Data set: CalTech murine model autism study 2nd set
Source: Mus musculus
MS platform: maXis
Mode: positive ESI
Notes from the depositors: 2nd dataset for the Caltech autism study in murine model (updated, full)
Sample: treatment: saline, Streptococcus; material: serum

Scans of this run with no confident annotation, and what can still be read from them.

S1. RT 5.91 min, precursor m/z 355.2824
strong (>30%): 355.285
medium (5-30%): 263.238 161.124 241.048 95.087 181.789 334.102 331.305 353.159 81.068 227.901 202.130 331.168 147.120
Best ion formula, uncertain: C21H39O4+. A better scan would help confirm this.

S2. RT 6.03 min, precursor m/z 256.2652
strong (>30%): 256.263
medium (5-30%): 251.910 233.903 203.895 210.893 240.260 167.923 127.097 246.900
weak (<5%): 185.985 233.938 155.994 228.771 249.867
Best ion formula, uncertain: C16H34NO+. A better scan would help confirm this.

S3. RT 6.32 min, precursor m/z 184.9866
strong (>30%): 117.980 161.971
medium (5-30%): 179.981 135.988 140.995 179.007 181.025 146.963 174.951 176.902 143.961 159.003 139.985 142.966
Reads as inorganic or metal-containing ion. Confidence 0.80.

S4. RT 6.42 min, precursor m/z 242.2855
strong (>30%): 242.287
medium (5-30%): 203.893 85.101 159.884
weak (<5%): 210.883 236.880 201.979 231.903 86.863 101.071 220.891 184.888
Best ion formula, uncertain: C16H36N+.

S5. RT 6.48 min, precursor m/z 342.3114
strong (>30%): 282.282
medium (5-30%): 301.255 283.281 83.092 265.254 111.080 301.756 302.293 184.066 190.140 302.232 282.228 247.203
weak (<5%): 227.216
Formula candidates: C19H40N3O2+ (score 0.11, explains 38%). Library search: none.

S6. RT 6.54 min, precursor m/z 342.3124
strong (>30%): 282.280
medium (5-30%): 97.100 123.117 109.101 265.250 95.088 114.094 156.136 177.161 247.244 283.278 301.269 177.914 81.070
Formula candidates: C19H40N3O2+ (score 0.17, explains 50%). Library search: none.

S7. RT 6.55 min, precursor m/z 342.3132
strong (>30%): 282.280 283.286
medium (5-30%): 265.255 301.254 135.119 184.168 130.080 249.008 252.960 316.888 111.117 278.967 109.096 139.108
Formula candidates: C19H40N3O2+ (score 0.09, explains 39%). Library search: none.

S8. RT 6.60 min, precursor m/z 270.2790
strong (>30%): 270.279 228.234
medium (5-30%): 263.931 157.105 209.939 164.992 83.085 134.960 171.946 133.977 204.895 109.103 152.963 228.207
Best ion formula, uncertain: C17H36NO+.

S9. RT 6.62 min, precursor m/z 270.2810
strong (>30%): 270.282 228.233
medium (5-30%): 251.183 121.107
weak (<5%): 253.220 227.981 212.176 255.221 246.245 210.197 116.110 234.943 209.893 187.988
Likely formula C17H35NO ([M+H]+, ion C17H36NO+). A better scan would help confirm this. Confidence 0.83.
Annotated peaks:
  228.233 C14H30NO+
  270.282 precursor
Candidates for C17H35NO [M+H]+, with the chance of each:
  0.13 N-propyltetradecanamide, CCCCCCCCCCCCCC(=O)NCCC
  0.87 something else

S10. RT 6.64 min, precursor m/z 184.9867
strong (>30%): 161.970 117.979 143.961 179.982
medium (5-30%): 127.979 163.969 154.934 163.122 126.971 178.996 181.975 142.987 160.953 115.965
Reads as inorganic or metal-containing ion. Confidence 0.80.

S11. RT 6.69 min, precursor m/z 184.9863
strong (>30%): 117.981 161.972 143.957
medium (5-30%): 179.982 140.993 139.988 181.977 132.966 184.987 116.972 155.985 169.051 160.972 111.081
Reads as inorganic or metal-containing ion. Confidence 0.80.

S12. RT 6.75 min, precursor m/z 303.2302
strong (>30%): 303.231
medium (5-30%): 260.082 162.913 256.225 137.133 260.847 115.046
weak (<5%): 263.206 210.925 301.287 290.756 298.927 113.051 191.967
Ion formula C18H32NaO2+; adduct and structure open. Another ion of the same compound would help confirm this.

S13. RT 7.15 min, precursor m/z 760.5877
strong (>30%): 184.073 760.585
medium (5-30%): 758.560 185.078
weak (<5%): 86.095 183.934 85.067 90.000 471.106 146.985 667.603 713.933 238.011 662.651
Likely the lipid PC 34:1 (C42H82NO8P, [M+H]+). A better scan would help confirm this. Confidence 0.88.
Annotated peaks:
  184.073 C5H15NO4P+
  760.585 precursor

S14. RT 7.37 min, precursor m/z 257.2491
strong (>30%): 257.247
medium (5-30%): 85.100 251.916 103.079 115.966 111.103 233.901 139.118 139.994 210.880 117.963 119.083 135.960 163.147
Best ion formula, uncertain: C16H33O2+. A better scan would help confirm this.

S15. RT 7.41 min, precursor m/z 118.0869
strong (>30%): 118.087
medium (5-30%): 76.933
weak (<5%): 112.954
Best ion formula, uncertain: C5H12NO2+.

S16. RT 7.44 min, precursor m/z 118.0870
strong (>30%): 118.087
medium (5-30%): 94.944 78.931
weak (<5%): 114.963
Best ion formula, uncertain: C5H12NO2+.

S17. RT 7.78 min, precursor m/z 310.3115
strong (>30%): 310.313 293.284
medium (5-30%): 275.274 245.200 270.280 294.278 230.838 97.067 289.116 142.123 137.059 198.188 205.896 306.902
Likely formula C20H39NO ([M+H]+, ion C20H40NO+).

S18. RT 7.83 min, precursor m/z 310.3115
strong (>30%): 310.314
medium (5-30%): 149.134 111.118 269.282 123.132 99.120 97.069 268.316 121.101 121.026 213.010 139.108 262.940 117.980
Best ion formula, uncertain: C20H40NO+. Some main peaks are unassigned, so the spectrum may be mixed.

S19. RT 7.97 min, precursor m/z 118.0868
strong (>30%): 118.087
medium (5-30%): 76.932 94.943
Best ion formula, uncertain: C5H12NO2+.

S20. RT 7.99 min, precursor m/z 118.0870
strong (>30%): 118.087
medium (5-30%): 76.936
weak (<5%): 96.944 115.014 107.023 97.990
Best ion formula, uncertain: C5H12NO2+.

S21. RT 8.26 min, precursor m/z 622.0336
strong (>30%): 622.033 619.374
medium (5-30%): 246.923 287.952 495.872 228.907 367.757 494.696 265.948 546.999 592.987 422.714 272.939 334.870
Losses from the precursor: C2H5NO2 to 546.999. No confident formula. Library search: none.

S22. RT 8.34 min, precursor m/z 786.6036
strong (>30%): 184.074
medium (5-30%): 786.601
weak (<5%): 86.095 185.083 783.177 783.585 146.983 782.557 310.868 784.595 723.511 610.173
Ion formula C44H85NO8P+; adduct and structure open. Class: Glycerophospholipids. A better scan would help confirm this. Confidence 0.98.
Annotated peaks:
  184.074 C5H15NO4P+
  185.083 C9H13O4+
  786.601 precursor

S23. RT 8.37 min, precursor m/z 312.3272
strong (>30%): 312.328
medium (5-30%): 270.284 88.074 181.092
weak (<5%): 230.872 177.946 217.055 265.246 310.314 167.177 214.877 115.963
Best ion formula, uncertain: C20H42NO+. A better scan would help confirm this.

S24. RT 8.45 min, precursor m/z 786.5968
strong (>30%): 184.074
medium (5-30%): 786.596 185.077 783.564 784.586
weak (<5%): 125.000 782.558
Best ion formula, uncertain: C44H85NO8P+. Class: Glycerophospholipids. Confidence 0.74.
Annotated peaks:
  125.000 C2H6O4P+
  184.074 C5H15NO4P+
  786.596 precursor

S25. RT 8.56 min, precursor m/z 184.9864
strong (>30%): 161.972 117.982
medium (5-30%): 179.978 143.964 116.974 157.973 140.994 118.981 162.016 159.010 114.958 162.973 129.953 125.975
Reads as inorganic or metal-containing ion. Confidence 0.80.

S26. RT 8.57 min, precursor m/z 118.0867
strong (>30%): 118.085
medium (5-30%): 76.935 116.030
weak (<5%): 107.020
Ion formula C5H12NO2+; adduct and structure open.

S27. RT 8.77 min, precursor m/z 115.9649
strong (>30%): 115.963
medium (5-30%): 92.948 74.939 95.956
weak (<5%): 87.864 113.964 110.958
Reads as inorganic or metal-containing ion. Confidence 0.80.

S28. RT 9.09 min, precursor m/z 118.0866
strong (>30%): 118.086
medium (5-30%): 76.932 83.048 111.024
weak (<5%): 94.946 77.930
Ion formula C5H12NO2+; adduct and structure open.

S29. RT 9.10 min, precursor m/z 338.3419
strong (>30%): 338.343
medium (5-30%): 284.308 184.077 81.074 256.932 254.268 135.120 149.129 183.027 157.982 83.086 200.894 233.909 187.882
Best ion formula, uncertain: C22H44NO+.
